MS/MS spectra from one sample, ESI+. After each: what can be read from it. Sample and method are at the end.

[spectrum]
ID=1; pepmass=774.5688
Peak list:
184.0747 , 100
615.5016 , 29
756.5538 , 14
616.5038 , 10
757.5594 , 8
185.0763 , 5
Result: Tentatively the lipid PC 34:2;O (C42H80NO9P, [M+H]+). Retention 9.7 min.
Assigned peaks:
  184.0747 C5H15NO4P+
  615.5016 C39H67O5+ (loss of C3H14NO4P)

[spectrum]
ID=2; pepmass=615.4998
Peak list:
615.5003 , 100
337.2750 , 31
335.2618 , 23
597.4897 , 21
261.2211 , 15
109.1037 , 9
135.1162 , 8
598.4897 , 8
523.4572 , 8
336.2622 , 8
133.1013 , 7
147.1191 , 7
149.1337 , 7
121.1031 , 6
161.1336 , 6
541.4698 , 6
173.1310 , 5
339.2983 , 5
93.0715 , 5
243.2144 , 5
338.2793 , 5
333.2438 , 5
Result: Precursor loses H2O to 597.4897. Low-mass fragments fit 161.1336 C12H17+, 149.1337 C11H17+, 133.1013 C10H13+. No formula scored well. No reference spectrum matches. Retention 10.5 min.

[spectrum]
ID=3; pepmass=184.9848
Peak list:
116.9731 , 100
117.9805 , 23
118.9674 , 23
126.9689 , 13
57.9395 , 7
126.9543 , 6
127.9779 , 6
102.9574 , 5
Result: Reads as inorganic or metal-containing ion. Retention 11.3 min.

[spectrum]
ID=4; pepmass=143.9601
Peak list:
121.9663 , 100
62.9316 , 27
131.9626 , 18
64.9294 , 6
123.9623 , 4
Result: Reads as inorganic or metal-containing ion. Retention 12.2 min.

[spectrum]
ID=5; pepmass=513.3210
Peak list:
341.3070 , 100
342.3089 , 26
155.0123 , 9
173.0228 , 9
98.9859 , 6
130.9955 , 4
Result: Likely the lipid LPG 18:0 (C24H49O9P, [M+H]+). Retention 7.9 min.
Assigned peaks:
  155.0123 C3H8O5P+
  173.0228 C3H10O6P+
  341.3070 C21H41O3+ (loss of C3H9O6P)

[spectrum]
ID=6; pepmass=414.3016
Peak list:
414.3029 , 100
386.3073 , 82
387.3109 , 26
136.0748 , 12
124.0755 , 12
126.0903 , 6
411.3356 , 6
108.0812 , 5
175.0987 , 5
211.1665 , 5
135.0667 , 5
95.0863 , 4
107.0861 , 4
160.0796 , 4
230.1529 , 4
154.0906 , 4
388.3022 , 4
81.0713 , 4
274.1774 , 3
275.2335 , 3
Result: Precursor loses CO to 386.3073. Low-mass fragments fit 108.0812 C7H10N+, 107.0861 C8H11+, 95.0863 C7H11+. No formula scored well. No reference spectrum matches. Retention 8.9 min.

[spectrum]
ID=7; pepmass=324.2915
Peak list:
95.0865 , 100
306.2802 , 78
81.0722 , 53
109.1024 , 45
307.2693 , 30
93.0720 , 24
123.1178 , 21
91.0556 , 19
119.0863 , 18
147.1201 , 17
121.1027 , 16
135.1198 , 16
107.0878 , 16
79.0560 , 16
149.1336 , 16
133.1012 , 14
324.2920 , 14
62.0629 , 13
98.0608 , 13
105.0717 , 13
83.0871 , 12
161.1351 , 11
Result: C20H38NO2+; most likely C20H37NO2 as [M+H]+. No structure assigned. Retention 7.7 min.
Assigned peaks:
  83.0871 C6H11+
  91.0556 C7H7+
  95.0865 C7H11+
  98.0608 C5H8NO+
  109.1024 C8H13+
  119.0863 C9H11+
  121.1027 C9H13+
  123.1178 C9H15+
  133.1012 C10H13+ (loss of C10H25NO2)
  149.1336 C11H17+ (loss of C9H21NO2)
  306.2802 C20H36NO+ (loss of H2O)
  324.2920 C20H38NO2+ precursor

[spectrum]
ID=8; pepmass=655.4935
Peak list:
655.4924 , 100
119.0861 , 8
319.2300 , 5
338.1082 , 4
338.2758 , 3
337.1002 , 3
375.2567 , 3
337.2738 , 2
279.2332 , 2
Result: Ion formula probably C39H68NaO6+. Retention 10.4 min.
Assigned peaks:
  119.0861 C9H11+
  279.2332 C18H31O2+
  319.2300 C20H31O3+
  337.2738 C19H38NaO3+
  375.2567 C23H35O4+
  655.4924 C39H68NaO6+ precursor

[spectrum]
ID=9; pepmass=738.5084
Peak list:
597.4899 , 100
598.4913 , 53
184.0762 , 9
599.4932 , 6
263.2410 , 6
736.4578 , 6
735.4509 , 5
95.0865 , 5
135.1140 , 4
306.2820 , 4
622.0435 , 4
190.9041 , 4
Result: Ion formula probably C41H73NO8P+. Retention 10.2 min.

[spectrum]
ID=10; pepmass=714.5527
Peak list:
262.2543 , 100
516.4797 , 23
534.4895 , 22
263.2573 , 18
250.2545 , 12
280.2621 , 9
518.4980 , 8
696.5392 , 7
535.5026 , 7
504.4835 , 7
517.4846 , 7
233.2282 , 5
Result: Tentatively the lipid HexCer 34:2;O3 (C40H75NO9, [M+H]+). Retention 10.0 min.
Assigned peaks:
  233.2282 C17H29+
  250.2545 C17H32N+
  262.2543 C18H32N+
  504.4835 C33H62NO2+
  516.4797 C34H62NO2+ (loss of C6H14O7)
  518.4980 C34H64NO2+ (loss of C6H12O7)
  534.4895 C34H64NO3+ (loss of C6H12O6)

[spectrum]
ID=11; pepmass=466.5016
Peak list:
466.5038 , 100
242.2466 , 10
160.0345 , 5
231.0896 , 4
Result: Ion formula probably C31H64NO+. A better scan would help confirm this. Retention 12.6 min.

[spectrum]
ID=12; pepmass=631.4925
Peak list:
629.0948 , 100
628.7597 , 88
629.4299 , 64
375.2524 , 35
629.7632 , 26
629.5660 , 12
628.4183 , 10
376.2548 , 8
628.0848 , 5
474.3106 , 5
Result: Ion formula probably C37H68NaO6+. Some main peaks are unassigned, so the spectrum may be mixed. Retention 11.2 min.

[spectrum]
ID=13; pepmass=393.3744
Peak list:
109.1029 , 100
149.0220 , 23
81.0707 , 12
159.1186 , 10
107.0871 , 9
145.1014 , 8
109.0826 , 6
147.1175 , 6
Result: Ion formula probably C26H49O2+. Another ion of the same compound would help confirm this. Retention 9.8 min.
Assigned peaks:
  81.0707 C6H9+
  107.0871 C8H11+
  109.1029 C8H13+
  145.1014 C11H13+
  147.1175 C11H15+
  159.1186 C12H15+

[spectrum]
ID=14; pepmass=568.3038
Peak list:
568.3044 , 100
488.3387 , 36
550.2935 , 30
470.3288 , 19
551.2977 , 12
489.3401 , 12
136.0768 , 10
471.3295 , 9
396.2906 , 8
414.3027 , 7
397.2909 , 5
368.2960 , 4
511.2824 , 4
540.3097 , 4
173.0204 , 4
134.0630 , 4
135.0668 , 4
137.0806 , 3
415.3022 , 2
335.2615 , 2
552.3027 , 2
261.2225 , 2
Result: Precursor loses H2O to 550.2935, CO to 540.3097, HPO3 to 488.3387, H3PO4 to 470.3288. Low-mass fragments fit 136.0768 C8H10NO+. Possible markers: 136.0768 (tyrosine immonium). No formula scored well. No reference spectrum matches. Retention 7.4 min.

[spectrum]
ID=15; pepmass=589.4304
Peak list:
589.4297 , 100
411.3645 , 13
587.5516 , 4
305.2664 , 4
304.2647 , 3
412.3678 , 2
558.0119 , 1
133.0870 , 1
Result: Tentatively CCCCCCCCCCCCCCOCCOCCOCCOCCOCCOCCOCCOCCO or a related isomer (C30H62O9, [M+Na]+). Class: Organooxygen compounds. Another ion of the same compound would help confirm this. Retention 8.5 min.
Assigned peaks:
  133.0870 C6H13O3+
  589.4297 C30H62NaO9+ precursor

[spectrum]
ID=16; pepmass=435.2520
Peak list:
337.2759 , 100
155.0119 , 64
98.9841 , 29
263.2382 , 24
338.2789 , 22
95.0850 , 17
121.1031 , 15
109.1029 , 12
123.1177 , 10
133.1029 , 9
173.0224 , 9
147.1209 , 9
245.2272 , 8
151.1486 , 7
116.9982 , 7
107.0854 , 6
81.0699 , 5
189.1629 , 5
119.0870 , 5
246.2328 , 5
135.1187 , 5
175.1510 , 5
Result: Tentatively the lipid LPA 18:2 (C21H39O7P, [M+H]+). Retention 7.2 min.
Assigned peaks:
  81.0699 C6H9+
  98.9841 H4O4P+
  107.0854 C8H11+
  119.0870 C9H11+
  123.1177 C9H15+
  133.1029 C10H13+
  135.1187 C10H15+
  151.1486 C11H19+
  155.0119 C3H8O5P+
  173.0224 C3H10O6P+
  245.2272 C18H29+ (loss of C3H11O7P)
  263.2382 C18H31O+ (loss of C3H9O6P)
  337.2759 C21H37O3+ (loss of H3PO4)

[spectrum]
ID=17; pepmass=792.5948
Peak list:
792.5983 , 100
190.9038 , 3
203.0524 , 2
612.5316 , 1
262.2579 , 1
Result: Ion formula C44H83NNaO9+; adduct and structure open. Another ion of the same compound would help confirm this. Retention 11.0 min.

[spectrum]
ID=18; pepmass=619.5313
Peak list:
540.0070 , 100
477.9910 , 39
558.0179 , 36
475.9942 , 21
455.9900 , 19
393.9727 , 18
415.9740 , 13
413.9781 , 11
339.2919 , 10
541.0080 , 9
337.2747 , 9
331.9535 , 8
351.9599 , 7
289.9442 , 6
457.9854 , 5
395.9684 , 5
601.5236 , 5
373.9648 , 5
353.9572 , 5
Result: Ion formula probably C39H71O5+. Some main peaks are unassigned, so the spectrum may be mixed. Retention 10.7 min.

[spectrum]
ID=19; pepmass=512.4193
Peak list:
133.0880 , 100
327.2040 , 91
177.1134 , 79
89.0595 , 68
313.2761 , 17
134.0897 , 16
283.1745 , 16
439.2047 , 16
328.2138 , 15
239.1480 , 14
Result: C26H58NO8+; most likely C26H54O8 as [M+NH4]+. No structure assigned. Class: Organooxygen compounds. A better scan would help confirm this. Retention 7.8 min.
Assigned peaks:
  89.0595 C4H9O2+
  177.1134 C8H17O4+
  327.2040 C14H31O8+ (loss of C12H27N)
Possible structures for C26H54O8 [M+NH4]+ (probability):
  29% Dodecylheptaglycol, CCCCCCCCCCCCOCCOCCOCCOCCOCCOCCOCCO
  5% CCCCCCCCCCC(C)OCCOCCOCCOCCOCCOCCOCCO (in silico)
  66% not listed

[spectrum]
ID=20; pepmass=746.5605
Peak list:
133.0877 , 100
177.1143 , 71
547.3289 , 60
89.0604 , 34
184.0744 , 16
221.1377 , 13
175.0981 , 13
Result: C37H80NO13+; most likely C37H76O13 as [M+NH4]+. No structure assigned. Class: Organooxygen compounds. Retention 8.1 min.
Assigned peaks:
  89.0604 C4H9O2+
  133.0877 C6H13O3+
  175.0981 C8H15O4+
  177.1143 C8H17O4+
  184.0744 C9H12O4+•
Possible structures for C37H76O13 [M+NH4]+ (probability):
  9% CCCCCCCCCCCCCOCCOCCOCCOCCOCCOCCOCCOCCOCCOCCOCCOCCO
  6% CCCCCCCCCCCC(C)OCCOCCOCCOCCOCCOCCOCCOCCOCCOCCOCCOCCO (in silico)
  85% not listed

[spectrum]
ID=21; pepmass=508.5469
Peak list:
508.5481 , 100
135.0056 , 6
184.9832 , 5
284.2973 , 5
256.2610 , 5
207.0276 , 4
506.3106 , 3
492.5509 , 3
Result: Ion formula probably C34H70NO+. A better scan would help confirm this. Retention 12.0 min.

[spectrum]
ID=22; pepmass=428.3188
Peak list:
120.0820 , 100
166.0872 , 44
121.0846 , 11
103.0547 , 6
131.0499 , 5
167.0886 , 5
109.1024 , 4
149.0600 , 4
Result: Tentatively the lipid FA 18:2 amide of phenylalanine (C27H41NO3, [M+H]+). Retention 8.6 min.
Assigned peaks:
  103.0547 C8H7+
  109.1024 C8H13+
  120.0820 C8H10N+
  131.0499 C9H7O+
  149.0600 C9H9O2+
  166.0872 C9H12NO2+

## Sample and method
Source given for the study: food fermentation metagenome
MS platform: maXis
Preparation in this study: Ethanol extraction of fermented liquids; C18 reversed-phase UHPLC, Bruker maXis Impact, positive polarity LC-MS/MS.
Setting: beverage
Food ontology: grain_fermented
Method: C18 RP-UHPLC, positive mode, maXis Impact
Extract: ethanol
Material: Grain_mixture_only_brewing
Data set: GFOP - Food - Plate3 fermentedLQ
